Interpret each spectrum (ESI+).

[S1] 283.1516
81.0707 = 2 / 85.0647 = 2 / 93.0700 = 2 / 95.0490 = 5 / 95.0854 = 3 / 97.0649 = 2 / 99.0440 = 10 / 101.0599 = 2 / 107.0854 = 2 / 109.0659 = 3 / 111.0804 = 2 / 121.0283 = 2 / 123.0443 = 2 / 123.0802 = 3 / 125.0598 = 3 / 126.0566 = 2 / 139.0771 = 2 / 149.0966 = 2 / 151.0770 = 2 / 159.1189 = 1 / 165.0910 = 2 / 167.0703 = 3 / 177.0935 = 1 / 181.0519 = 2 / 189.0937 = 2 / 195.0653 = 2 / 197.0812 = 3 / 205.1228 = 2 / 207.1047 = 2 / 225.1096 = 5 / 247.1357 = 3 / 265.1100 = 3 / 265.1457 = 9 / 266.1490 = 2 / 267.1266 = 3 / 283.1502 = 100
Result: Low-mass fragments fit 107.0854 C8H11+, 95.0854 C7H11+, 93.0700 C7H9+, 81.0707 C6H9+. Observed at 1.8 min.

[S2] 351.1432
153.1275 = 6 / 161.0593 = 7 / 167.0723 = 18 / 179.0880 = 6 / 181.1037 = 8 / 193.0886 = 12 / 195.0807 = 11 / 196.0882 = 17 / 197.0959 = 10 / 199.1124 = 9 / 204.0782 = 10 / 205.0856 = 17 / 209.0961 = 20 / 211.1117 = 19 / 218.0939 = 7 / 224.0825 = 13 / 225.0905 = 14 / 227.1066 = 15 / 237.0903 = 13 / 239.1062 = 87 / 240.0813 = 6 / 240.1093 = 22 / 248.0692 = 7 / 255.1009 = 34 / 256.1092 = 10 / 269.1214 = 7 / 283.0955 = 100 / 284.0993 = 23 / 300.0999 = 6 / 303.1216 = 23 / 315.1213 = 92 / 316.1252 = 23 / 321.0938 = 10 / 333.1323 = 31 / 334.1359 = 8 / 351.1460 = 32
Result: Neutral losses: H2O to 333.1323, 2 H2O to 315.1213, C6H10O4 to 205.0856. Observed at 2.0 min.

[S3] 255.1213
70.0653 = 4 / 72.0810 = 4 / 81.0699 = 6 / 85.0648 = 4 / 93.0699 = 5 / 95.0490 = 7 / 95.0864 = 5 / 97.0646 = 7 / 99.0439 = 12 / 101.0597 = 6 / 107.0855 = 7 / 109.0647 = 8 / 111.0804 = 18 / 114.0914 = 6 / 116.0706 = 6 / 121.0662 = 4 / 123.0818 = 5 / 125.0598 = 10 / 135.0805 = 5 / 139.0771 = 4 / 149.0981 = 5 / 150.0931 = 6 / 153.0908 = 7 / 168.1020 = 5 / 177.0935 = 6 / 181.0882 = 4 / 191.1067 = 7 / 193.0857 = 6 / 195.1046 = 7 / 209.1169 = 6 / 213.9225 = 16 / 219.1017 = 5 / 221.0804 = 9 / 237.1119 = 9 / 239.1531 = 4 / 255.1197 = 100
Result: Neutral losses: H2O to 237.1119, CH2O2 to 209.1169, CH2O2 + H2O to 191.1067, C6H10O4 to 109.0647. Low-mass fragments fit 116.0706 C5H10NO2+, 107.0855 C8H11+, 95.0864 C7H11+, 93.0699 C7H9+, 81.0699 C6H9+, 72.0810 C4H10N+, 70.0653 C4H8N+. Often a marker: 70.0653 (proline immonium); isomers are possible. Observed at 2.0 min.

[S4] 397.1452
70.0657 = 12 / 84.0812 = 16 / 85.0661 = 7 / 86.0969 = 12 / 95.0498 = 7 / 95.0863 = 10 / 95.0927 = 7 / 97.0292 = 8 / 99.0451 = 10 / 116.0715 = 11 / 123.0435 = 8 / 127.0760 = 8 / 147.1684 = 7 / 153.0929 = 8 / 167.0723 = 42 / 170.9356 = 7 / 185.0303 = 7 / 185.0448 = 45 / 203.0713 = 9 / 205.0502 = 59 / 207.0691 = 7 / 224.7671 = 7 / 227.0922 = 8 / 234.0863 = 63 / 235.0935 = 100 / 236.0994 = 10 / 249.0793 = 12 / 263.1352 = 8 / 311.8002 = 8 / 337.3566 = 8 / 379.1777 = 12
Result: Neutral losses: C6H10O5 to 235.0935. Low-mass fragments fit 127.0760 C7H11O2+, 116.0715 C5H10NO2+, 99.0451 C5H7O2+, 97.0292 C5H5O2+, 95.0863 C7H11+, 95.0498 C6H7O+, 86.0969 C5H12N+, 84.0812 C5H10N+, 70.0657 C4H8N+. Often a marker: 84.0812 (lysine or pipecolate immonium); isomers are possible. Observed at 1.8 min.

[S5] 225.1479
69.0337 = 21 [C4H5O+] / 71.0493 = 36 [C4H7O+] / 81.0699 = 21 [C6H9+] / 93.0698 = 35 [C7H9+] / 95.0490 = 64 [C6H7O+] / 95.0854 = 25 [C7H11+] / 97.0648 = 24 [C6H9O+] / 99.0440 = 72 [C5H7O2+] / 105.0697 = 25 [C8H9+] / 107.0491 = 25 [C7H7O+] / 107.0854 = 52 [C8H11+] / 109.0647 = 47 [C7H9O+] / 109.1011 = 24 [C8H13+] / 111.0803 = 24 [C7H11O+] / 119.0856 = 45 [C9H11+] / 121.0649 = 30 [C8H9O+] / 121.1012 = 66 [C9H13+] / 123.0804 = 92 / 125.0961 = 26 / 133.1012 = 22 [C10H13+ (loss of C3H8O3)] / 137.0962 = 34 [C9H13O+ (loss of C4H8O2)] / 139.0754 = 52 [C8H11O2+ (loss of C5H10O)] / 147.1168 = 22 [C11H15+ (loss of C2H6O3)] / 149.0961 = 63 [C10H13O+ (loss of C3H8O2)] / 161.0960 = 39 [C11H13O+ (loss of C2H8O2)] / 161.1323 = 32 [C12H17+ (loss of CH2O2 + H2O)] / 167.0339 = 21 / 167.0702 = 100 [C9H11O3+ (loss of C4H10)] / 167.1065 = 29 [C10H15O2+ (loss of C3H6O)] / 177.0545 = 34 / 179.1067 = 22 [C11H15O2+ (loss of C2H6O)] / 189.0910 = 42 / 207.1016 = 37 / 207.1377 = 59 [C13H19O2+ (loss of H2O)] / 209.0807 = 25 / 225.1518 = 22
Result: Ion C13H21O3+, likely [M+H]+ of C13H20O3; structure open. Observed at 2.0 min.

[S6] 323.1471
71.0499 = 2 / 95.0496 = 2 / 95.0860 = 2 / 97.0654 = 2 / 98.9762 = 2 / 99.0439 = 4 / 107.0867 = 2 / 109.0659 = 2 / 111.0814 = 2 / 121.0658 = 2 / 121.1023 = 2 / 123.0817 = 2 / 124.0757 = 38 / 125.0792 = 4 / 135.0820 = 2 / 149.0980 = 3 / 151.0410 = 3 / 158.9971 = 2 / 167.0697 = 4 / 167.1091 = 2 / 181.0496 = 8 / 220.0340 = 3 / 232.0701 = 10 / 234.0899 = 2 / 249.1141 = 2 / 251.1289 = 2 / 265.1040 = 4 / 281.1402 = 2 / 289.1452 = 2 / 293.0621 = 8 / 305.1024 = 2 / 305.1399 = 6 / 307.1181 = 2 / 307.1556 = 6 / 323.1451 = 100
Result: Best ion formula, uncertain: C15H24NaO6+. Observed at 2.0 min.

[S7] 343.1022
81.0335 = 9 [C5H5O+] / 85.0284 = 4 [C4H5O2+] / 109.0284 = 5 [C6H5O2+] / 140.0469 = 5 / 155.0702 = 5 [C8H11O3+] / 181.0494 = 100 [C9H9O4+] / 182.0528 = 12 / 325.0905 = 6 [C15H17O8+ (loss of H2O)]
Result: [M+H-H2O]+ of C15H20O10; a weak lead is COc1cc(C(=O)OCC2OC(O)C(O)C(O)C2O)cc(OC)c1O or something close to it. Observed at 2.0 min.
Chance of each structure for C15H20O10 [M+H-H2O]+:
0.35 COc1cc(C(=O)OCC2OC(O)C(O)C(O)C2O)cc(OC)c1O
0.05 Benzoic acid + 1O, 2MeO, O-Hex, COc1cc(C(=O)OC2OC(CO)C(O)C(O)C2O)cc(OC)c1O
0.60 something else

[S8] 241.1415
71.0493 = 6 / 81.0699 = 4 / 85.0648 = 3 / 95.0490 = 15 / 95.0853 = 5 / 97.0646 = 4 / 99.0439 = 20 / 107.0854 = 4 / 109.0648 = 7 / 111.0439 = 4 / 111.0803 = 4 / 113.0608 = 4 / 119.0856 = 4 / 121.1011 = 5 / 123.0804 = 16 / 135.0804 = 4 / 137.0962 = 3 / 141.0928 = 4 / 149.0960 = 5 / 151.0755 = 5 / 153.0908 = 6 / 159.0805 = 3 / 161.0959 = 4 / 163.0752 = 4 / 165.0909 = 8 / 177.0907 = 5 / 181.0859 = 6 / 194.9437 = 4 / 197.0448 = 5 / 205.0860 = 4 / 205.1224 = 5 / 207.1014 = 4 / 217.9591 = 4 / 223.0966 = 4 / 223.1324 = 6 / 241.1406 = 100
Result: Neutral losses: H2O to 223.1324. Candidate ion formulas, none certain: C13H21O4+ 0.72. Top candidate: [M+H]+ of C13H20O4. If C13H21O4+: fragment formulas: 223.1324 C13H19O3+, 207.1014 C12H15O3+, 205.1224 C13H17O2+, 181.0859 C10H13O3+, 177.0907 C11H13O2+, 165.0909 C10H13O2+, 163.0752 C10H11O2+, 161.0959 C11H13O+, 159.0805 C11H11O+, 153.0908 C9H13O2+, 151.0755 C9H11O2+, 149.0960 C10H13O+, 137.0962 C9H13O+, 121.1011 C9H13+, 119.0856 C9H11+, 113.0608 C6H9O2+, 111.0803 C7H11O+, 111.0439 C6H7O2+, 109.0648 C7H9O+, 107.0854 C8H11+, 99.0439 C5H7O2+, 97.0646 C6H9O+, 95.0853 C7H11+, 95.0490 C6H7O+, 85.0648 C5H9O+, 81.0699 C6H9+, 71.0493 C4H7O+. Observed at 1.8 min.

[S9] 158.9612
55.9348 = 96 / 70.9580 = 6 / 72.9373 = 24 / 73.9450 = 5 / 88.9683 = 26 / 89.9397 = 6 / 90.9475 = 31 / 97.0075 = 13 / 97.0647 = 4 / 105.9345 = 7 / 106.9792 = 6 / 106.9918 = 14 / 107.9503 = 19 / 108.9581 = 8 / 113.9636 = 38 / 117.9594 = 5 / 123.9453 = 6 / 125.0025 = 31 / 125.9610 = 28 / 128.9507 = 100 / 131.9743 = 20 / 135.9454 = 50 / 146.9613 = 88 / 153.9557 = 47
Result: Reads as inorganic or metal-containing ion. Observed at 1.8 min.

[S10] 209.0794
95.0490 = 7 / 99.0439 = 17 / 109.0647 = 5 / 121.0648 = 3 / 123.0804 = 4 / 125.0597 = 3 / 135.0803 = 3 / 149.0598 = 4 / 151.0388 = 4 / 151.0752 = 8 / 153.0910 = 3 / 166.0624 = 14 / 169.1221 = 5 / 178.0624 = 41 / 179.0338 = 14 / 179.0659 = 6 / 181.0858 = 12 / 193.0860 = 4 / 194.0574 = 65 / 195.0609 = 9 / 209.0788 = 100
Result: Candidate ion formulas, none certain: C11H13O4+ 0.64. If C11H13O4+: assigned ions: 181.0858 C10H13O3+, 179.0338 C9H7O4+, 153.0910 C9H13O2+, 151.0752 C9H11O2+, 151.0388 C8H7O3+, 149.0598 C9H9O2+, 125.0597 C7H9O2+, 121.0648 C8H9O+, 109.0647 C7H9O+, 99.0439 C5H7O2+, 95.0490 C6H7O+. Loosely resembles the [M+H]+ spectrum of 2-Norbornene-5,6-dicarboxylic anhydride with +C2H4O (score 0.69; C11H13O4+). Observed at 1.7 min.

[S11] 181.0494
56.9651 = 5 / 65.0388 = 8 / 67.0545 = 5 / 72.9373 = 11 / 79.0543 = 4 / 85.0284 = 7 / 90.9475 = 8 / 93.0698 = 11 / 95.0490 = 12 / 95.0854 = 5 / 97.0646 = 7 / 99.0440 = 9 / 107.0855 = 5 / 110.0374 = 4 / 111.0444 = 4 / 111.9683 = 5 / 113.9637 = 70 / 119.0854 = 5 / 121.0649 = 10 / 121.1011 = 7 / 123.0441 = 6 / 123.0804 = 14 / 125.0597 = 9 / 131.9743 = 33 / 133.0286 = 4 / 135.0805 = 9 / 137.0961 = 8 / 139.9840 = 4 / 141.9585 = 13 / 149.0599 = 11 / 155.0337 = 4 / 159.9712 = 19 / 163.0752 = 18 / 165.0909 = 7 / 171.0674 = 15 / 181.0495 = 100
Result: Composition C9H9O4+; not identified further. Much of the strong signal is not assigned to this ion. Observed at 1.9 min.

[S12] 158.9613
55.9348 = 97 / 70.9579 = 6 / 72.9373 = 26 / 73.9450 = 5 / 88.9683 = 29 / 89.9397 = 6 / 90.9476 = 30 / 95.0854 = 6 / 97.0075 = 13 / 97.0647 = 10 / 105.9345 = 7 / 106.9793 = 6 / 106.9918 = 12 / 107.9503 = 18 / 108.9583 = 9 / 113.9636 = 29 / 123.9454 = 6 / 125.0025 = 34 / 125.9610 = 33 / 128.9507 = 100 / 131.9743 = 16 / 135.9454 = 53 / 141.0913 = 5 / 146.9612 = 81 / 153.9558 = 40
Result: Reads as inorganic or metal-containing ion. Observed at 2.1 min.

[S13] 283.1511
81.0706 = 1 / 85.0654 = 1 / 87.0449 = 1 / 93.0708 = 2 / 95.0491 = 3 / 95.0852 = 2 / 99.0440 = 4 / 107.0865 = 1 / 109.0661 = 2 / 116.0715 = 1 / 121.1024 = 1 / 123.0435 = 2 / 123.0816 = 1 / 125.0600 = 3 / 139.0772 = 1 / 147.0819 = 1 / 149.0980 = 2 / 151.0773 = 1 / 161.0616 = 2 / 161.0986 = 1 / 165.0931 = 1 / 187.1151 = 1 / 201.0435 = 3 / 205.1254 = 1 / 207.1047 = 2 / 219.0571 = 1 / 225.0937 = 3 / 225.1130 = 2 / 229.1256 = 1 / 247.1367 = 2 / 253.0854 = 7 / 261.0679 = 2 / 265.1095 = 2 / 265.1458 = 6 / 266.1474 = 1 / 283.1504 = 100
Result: Best ion formula, uncertain: C13H24NaO5+. A better scan would help confirm this. Observed at 1.6 min.

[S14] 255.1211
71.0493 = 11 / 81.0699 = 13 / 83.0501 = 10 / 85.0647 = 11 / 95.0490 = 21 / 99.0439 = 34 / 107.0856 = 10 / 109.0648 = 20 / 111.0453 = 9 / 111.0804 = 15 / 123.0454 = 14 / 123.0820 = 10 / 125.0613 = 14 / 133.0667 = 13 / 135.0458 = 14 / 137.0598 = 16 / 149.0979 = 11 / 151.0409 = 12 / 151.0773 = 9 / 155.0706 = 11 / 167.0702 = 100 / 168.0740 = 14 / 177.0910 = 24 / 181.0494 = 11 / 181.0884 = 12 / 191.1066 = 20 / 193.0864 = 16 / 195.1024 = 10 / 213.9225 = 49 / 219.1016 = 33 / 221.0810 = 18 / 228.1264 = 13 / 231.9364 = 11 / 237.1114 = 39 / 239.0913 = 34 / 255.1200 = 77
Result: Neutral losses: H2O to 237.1114, CH2O2 + H2O to 191.1066. Low-mass fragments fit 107.0856 C8H11+, 83.0501 C5H7O+, 81.0699 C6H9+. Observed at 1.8 min.

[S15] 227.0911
55.0182 = 4 [C3H3O+] / 73.0285 = 43 [C3H5O2+] / 95.0490 = 12 [C6H7O+] / 99.0438 = 13 [C5H7O2+] / 109.0647 = 4 [C7H9O+] / 123.0439 = 12 [C7H7O2+] / 140.0467 = 45 [C7H8O3+•] / 155.0701 = 87 [C8H11O3+ (loss of C3H4O2)] / 156.0734 = 10 / 167.0700 = 6 [C9H11O3+ (loss of C2H4O2)] / 169.1220 = 5 / 181.0493 = 100 [C9H9O4+ (loss of C2H6O)] / 182.0528 = 13 / 209.0806 = 28 [C11H13O4+ (loss of H2O)] / 210.0840 = 4 / 227.0910 = 20 [C11H15O5+ precursor]
Result: [M+H]+ of C11H14O5; a weak lead is COc1cc(C(=O)CCO)cc(OC)c1O or something close to it. Class: Organooxygen compounds. Observed at 1.8 min.
Chance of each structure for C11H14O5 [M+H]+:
0.27 COc1cc(C(=O)CCO)cc(OC)c1O
0.03 COc1cc(C(=O)CCO)cc(CO)c1O
0.70 something else

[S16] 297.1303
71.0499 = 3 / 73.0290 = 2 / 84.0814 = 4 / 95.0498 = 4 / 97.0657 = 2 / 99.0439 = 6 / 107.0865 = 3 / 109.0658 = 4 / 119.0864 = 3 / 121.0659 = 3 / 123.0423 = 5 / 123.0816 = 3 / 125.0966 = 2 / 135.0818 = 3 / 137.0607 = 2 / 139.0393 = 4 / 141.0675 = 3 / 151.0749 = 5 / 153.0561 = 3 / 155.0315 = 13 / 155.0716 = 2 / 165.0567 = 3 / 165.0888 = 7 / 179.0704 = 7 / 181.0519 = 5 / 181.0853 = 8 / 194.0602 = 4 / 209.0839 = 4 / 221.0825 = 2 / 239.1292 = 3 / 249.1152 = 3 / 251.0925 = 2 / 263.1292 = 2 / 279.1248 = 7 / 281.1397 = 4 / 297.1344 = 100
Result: Neutral losses: C5H8O4 to 165.0888. Low-mass fragments fit 121.0659 C8H9O+, 119.0864 C9H11+, 109.0658 C7H9O+, 107.0865 C8H11+, 97.0657 C6H9O+, 95.0498 C6H7O+, 84.0814 C5H10N+, 73.0290 C3H5O2+, 71.0499 C4H7O+. Often a marker: 84.0814 (lysine or pipecolate immonium); isomers are possible. Observed at 1.8 min.

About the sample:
Organism: Homo sapiens
MS platform: Q Exactive
Preparation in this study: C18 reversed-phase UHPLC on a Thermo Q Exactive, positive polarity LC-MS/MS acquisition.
Material: feces
Method: C18 RP-UHPLC, positive mode, Q Exactive
Study: ONR HumanStudy
